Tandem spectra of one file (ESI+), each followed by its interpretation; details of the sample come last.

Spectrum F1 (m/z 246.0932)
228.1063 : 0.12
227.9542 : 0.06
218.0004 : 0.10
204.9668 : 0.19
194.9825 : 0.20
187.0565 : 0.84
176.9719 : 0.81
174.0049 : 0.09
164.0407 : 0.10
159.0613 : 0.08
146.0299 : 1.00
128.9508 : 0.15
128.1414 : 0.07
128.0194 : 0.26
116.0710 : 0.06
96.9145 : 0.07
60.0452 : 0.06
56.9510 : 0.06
Small ions: 116.0710 C5H10NO2+, 60.0452 C2H6NO+. No confident formula. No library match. Retention 2.7 min.

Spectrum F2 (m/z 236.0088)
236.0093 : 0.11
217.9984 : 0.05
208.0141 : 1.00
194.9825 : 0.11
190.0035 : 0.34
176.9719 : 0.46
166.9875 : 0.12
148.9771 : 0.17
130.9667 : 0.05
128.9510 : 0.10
Likely inorganic or metal-containing ion. (p = 0.80). Retention 2.7 min.

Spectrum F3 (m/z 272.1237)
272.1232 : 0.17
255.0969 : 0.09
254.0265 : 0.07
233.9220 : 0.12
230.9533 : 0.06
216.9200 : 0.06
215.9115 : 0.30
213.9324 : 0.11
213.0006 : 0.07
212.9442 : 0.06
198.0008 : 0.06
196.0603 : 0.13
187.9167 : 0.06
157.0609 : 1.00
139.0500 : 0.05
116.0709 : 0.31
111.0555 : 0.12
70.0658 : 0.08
Ion C11H18N3O5+, likely [M+H]+ of C11H17N3O5; structure open. (p = 0.75). Retention 2.7 min.
Peaks:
m/z 70.0658 C4H8N+
m/z 111.0555 C5H7N2O+
m/z 116.0709 C5H10NO2+
m/z 139.0500 C6H7N2O2+
m/z 157.0609 C6H9N2O3+
m/z 196.0603 C9H10NO4+ loss of C2H8N2O
m/z 272.1232 precursor

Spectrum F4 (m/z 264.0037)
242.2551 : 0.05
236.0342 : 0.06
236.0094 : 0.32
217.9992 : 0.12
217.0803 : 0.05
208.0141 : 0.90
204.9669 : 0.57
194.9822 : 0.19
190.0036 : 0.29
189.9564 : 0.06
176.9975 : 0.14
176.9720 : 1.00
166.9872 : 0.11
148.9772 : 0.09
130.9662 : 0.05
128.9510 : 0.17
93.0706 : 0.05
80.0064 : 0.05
Likely inorganic or metal-containing ion. (p = 0.80). Retention 2.7 min.

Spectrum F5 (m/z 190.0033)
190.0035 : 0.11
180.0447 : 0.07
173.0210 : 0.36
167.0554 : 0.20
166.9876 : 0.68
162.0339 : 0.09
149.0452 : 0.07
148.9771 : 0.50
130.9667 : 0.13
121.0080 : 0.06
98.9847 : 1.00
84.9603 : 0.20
Likely inorganic or metal-containing ion. (p = 0.80). Retention 2.7 min.

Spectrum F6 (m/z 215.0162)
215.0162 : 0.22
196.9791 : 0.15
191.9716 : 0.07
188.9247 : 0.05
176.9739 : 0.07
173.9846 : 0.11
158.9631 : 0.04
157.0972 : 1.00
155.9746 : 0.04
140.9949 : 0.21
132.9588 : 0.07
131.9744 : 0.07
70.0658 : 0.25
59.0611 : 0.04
No confident formula. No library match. Retention 2.7 min.

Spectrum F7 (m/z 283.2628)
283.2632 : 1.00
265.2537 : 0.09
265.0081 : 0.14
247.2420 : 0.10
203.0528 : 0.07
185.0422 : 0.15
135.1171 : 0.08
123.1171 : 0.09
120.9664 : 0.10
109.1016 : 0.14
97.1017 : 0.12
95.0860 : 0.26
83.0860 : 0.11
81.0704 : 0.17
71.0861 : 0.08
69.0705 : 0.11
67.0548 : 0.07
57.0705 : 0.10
Ion C18H35O2+, likely [M+H]+ of C18H34O2; structure open. (p = 0.78). Retention 2.7 min.
Peaks:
m/z 57.0705 C4H9+
m/z 67.0548 C5H7+
m/z 69.0705 C5H9+
m/z 71.0861 C5H11+
m/z 81.0704 C6H9+
m/z 83.0860 C6H11+
m/z 95.0860 C7H11+
m/z 97.1017 C7H13+
m/z 109.1016 C8H13+
m/z 123.1171 C9H15+
m/z 135.1171 C10H15+
m/z 247.2420 C18H31+ loss of 2 H2O
m/z 265.2537 C18H33O+ loss of H2O
m/z 283.2632 precursor

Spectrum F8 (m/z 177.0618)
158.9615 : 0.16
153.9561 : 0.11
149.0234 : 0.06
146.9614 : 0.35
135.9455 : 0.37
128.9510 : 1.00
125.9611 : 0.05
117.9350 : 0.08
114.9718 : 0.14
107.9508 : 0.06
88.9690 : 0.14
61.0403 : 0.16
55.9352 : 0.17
Composition C4H9N4O4+; not identified further. Some main peaks are unassigned, so the spectrum may be mixed. Retention 2.7 min.

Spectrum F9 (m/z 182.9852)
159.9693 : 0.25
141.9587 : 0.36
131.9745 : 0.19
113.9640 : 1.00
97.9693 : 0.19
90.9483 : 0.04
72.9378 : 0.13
Likely inorganic or metal-containing ion. (p = 0.80). Retention 2.7 min.

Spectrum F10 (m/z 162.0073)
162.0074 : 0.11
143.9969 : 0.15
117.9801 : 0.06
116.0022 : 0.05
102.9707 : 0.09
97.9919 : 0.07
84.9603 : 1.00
Likely inorganic or metal-containing ion. (p = 0.80). Retention 2.8 min.

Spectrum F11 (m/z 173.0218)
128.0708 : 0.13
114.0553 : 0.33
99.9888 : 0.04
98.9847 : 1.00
Ion C3H10O6P+, likely [M+H]+ of C3H9O6P; structure open. (p = 0.87). Retention 2.8 min.
Peaks:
m/z 98.9847 H4O4P+ loss of C3H6O2
Structure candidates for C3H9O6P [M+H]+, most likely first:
11% Glycerol 2-phosphate, O=P(O)(O)OC(CO)CO
4% Glycerol 3-phosphate, O=P(O)(O)OCC(O)CO
85% something else

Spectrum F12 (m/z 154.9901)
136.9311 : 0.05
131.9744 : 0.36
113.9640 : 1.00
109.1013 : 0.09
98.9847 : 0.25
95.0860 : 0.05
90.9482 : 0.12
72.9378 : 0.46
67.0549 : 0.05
Likely inorganic or metal-containing ion. (p = 0.80). Retention 2.8 min.

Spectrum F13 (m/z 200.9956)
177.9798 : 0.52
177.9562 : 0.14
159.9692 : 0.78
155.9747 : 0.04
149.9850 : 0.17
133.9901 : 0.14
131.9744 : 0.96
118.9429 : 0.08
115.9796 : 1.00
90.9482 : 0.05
Likely inorganic or metal-containing ion. (p = 0.80). Retention 2.8 min.

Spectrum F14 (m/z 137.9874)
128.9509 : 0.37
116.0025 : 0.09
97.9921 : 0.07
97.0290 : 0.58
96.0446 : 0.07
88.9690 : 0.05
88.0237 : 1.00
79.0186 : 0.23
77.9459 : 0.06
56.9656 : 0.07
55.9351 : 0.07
No confident formula. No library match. Retention 2.8 min.

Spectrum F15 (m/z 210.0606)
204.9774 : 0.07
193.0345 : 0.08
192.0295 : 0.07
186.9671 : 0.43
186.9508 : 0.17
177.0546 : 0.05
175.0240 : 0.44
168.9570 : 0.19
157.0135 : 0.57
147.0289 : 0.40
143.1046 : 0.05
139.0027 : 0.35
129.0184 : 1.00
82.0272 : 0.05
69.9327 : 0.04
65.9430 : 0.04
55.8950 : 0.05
Likely Citric acid, O=C(O)CC(O)(CC(=O)O)C(=O)O or a close isomer (C6H8O7, [M+NH4]+). Class: Carboxylic acids and derivatives. (p = 0.73). Retention 2.8 min.
Peaks:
m/z 129.0184 C5H5O4+ loss of CH7NO3
m/z 147.0289 C5H7O5+ loss of CH5NO2
m/z 157.0135 C6H5O5+ loss of 2 H2O + NH3
m/z 175.0240 C6H7O6+ loss of H2O + NH3
m/z 193.0345 C6H9O7+ loss of NH3
Structure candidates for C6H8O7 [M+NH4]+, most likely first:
45% Citric acid, O=C(O)CC(O)(CC(=O)O)C(=O)O
55% something else

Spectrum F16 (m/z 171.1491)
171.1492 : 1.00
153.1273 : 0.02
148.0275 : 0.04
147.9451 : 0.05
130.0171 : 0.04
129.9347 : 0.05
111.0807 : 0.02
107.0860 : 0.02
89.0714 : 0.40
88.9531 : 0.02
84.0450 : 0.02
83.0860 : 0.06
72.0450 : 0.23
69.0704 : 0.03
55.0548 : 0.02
Tentatively 3-Cyclohexyl-1,1-dimethylurea, CN(C)C(=O)NC1CCCCC1 or a related isomer (C9H18N2O, [M+H]+). (p = 0.55). Retention 2.9 min.
Peaks:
m/z 55.0548 C4H7+
m/z 69.0704 C5H9+
m/z 72.0450 C3H6NO+ loss of C6H13N
m/z 83.0860 C6H11+ loss of C3H8N2O
m/z 84.0450 C4H6NO+ loss of C5H13N
m/z 89.0714 C3H9N2O+ loss of C6H10
m/z 107.0860 C8H11+ loss of CH8N2O
m/z 111.0807 C7H11O+ loss of C2H8N2
m/z 171.1492 precursor
Structure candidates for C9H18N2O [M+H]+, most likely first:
32% 3-Cyclohexyl-1,1-dimethylurea, CN(C)C(=O)NC1CCCCC1
68% something else

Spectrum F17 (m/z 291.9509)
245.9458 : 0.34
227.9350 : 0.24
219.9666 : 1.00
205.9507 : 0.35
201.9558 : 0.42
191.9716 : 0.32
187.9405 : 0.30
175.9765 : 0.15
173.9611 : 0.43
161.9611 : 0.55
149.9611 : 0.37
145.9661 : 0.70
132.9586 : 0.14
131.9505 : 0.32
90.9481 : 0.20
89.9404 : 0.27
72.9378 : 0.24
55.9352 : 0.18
Likely inorganic or metal-containing ion. (p = 0.80). Retention 2.9 min.

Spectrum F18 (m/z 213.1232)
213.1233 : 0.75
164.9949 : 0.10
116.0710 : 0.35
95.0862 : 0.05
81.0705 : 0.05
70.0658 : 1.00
Tentatively Pro-Pro, O=C(O)C1CCCN1C(=O)C1CCCN1 or a related isomer (C10H16N2O3, [M+H]+). Class: Carboxylic acids and derivatives. (p = 0.51). Retention 2.9 min.
Peaks:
m/z 70.0658 C4H8N+
m/z 81.0705 C6H9+
m/z 95.0862 C7H11+
m/z 116.0710 C5H10NO2+ loss of C5H7NO
m/z 213.1233 precursor
Structure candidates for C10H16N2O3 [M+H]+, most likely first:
31% Pro-Pro, O=C(O)C1CCCN1C(=O)C1CCCN1
3% 2-cyclopropyl-2-(pyrrolidine-2-carbonylamino)acetic acid, O=C(NC(C(=O)O)C1CC1)C1CCCN1
66% something else

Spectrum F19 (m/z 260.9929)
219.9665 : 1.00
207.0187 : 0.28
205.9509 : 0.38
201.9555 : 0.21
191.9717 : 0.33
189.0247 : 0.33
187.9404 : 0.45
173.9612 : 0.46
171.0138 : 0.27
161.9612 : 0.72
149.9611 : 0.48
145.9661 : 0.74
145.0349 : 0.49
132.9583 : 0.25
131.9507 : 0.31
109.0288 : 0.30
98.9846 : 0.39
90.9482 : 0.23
Likely iron adduct ion: FeC7H11NO6+. (p = 0.85). Retention 2.9 min.

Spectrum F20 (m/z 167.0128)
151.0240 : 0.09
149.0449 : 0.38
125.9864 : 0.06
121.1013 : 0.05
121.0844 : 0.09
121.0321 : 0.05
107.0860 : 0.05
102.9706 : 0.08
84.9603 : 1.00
Likely calcium adduct ion: CaC5H7N2O2+. (p = 0.59). Retention 2.9 min.

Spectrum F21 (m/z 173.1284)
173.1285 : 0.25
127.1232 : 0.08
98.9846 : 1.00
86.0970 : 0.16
Ion formula probably C8H17N2O2+. May be an in-source fragment. Some main peaks are unassigned, so the spectrum may be mixed. Retention 2.9 min.

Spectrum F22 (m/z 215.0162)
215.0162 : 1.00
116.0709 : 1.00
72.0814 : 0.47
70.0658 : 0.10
Ion formula probably C6H8NaO7+. Some main peaks are unassigned, so the spectrum may be mixed. Retention 2.9 min.

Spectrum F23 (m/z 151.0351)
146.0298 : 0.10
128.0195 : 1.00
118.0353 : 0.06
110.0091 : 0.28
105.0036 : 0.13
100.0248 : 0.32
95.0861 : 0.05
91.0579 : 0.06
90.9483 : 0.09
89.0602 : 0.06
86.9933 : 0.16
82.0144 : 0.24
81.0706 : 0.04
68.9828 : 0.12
Likely magnesium adduct ion: MgC5H7N2O2+. (p = 0.79). Retention 3.0 min.

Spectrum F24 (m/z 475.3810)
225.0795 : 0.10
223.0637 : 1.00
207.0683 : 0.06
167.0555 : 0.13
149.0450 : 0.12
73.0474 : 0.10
Likely siloxane background ion. (p = 0.95). Retention 3.0 min.

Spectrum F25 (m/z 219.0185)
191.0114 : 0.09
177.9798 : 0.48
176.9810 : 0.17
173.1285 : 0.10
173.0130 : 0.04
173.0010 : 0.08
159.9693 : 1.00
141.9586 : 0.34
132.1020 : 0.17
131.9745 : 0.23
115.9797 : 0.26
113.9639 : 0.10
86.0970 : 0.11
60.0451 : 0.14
Likely inorganic or metal-containing ion. (p = 0.80). Retention 3.0 min.

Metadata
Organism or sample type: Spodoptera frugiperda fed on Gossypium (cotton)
Mass spectrometer: Q Exactive
Preparation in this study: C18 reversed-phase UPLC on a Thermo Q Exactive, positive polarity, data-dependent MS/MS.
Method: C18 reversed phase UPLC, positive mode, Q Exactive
Material: larval midgut content
Data set: Massive Cotton pos gutcontent faeces
MassIVE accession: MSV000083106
